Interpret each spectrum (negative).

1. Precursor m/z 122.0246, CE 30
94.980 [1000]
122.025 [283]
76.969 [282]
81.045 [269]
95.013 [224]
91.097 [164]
Low-mass fragments fit 95.013 C5H3O2-. RT 15.0 min.

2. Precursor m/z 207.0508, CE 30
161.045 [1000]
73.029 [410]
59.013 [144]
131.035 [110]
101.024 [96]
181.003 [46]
Low-mass fragments fit 161.045 C6H9O5-, 131.035 C5H7O4-, 101.024 C4H5O3-. RT 15.1 min.

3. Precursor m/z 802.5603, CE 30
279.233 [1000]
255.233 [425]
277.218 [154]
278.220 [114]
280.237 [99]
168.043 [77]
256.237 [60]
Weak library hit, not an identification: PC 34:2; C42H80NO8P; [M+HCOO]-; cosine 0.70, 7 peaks. RT 15.1 min.

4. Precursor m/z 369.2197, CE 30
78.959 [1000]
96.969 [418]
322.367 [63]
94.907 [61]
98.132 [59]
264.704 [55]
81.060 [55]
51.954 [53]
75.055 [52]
No confident match or formula. RT 15.1 min.

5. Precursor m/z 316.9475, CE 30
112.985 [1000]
Reads as salt cluster ion (C5HO6F6Na2-). A better scan would help confirm this. Confidence 0.93. RT 15.1 min.

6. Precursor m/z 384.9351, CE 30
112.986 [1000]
Reads as salt cluster ion (C6O6F9Na2-). Confidence 0.83. RT 15.2 min.

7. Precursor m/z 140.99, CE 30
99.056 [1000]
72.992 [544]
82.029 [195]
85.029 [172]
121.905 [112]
No confident match or formula. RT 15.2 min.

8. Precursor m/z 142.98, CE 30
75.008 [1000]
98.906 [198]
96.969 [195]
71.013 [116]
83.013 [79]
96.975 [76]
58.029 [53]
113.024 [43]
Low-mass fragments fit 83.013 C4H3O2-. RT 15.3 min.

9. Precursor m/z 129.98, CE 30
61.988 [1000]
Reads as inorganic or metal-containing ion. Confidence 0.80. RT 15.3 min.

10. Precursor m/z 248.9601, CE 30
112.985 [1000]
Reads as salt cluster ion (C4O4F6Na-). A better scan would help confirm this. Confidence 0.95. RT 15.3 min.

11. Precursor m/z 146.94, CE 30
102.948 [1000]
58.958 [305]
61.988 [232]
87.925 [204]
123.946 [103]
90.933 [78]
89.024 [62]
Reads as inorganic or metal-containing ion. Confidence 0.80. RT 15.3 min.

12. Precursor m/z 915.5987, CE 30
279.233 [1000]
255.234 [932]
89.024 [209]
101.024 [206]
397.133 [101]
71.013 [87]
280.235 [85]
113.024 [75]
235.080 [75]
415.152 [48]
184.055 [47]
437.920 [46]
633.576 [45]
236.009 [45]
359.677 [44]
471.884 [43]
Low-mass fragments fit 113.024 C5H5O3-, 101.024 C4H5O3-. RT 15.4 min.

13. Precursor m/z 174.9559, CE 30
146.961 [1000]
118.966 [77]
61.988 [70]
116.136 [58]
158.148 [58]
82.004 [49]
Reads as inorganic or metal-containing ion. Confidence 0.80. RT 15.4 min.

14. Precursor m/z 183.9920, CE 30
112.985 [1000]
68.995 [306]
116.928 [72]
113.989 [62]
C3HF6O2-; most likely C3H2F6O2 as [M-H]-. No structure assigned. What was isolated is the M+1 isotope of that ion. Confidence 0.74. RT 15.5 min.

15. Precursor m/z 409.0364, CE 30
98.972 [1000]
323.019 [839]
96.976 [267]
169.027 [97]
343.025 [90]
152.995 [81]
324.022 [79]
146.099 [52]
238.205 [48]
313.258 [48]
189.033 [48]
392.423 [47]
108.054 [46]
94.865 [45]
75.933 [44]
Unassigned. RT 15.5 min.

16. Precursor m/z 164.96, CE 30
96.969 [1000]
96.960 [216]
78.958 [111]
Reads as inorganic or metal-containing ion. Confidence 0.80. RT 15.6 min.

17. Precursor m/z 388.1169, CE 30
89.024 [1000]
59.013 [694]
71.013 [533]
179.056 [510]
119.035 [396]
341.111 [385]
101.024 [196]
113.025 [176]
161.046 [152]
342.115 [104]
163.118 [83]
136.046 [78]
Low-mass fragments fit 161.046 C6H9O5-, 119.035 C4H7O4-, 113.025 C5H5O3-, 89.024 C3H5O3-, 71.013 C3H3O2-. RT 15.6 min.

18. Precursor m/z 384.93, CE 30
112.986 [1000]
Reads as salt cluster ion (C3H8O11F3P2Na2-). Confidence 0.71. RT 15.6 min.

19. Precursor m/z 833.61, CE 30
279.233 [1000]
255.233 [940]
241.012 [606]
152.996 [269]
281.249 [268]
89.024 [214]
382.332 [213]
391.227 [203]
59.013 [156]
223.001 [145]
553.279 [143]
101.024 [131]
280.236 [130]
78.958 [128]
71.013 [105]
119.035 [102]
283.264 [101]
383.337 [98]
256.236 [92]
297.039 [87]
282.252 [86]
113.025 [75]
Low-mass fragments fit 119.035 C4H7O4-, 113.025 C5H5O3-, 101.024 C4H5O3-, 89.024 C3H5O3-. The spectrum may be mixed. RT 15.6 min.

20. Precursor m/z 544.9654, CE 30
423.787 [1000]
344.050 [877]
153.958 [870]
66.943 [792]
Reads as inorganic or metal-containing ion. Confidence 0.65. RT 15.6 min.

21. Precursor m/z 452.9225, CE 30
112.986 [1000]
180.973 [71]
Reads as salt cluster ion (C7H7O14Na6-). Confidence 0.96. RT 15.6 min.

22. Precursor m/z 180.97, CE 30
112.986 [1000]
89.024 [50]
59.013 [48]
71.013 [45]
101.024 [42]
Reads as inorganic or metal-containing ion. Confidence 0.80. RT 15.6 min.

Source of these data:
Source: Zea mays
Mass spectrometer: Thermo Q Exactive Orbitrap
This injection: material: Maize kernel; treatment: control temperature (normal day / normal night); method: negative mode; time: 16 days after pollination; chromatography: Reversed phase; ACE Excel 2 C18-PFP (100 x 2.1mm, 2um)
Title: 2014 Biotron Experiment Metabolites
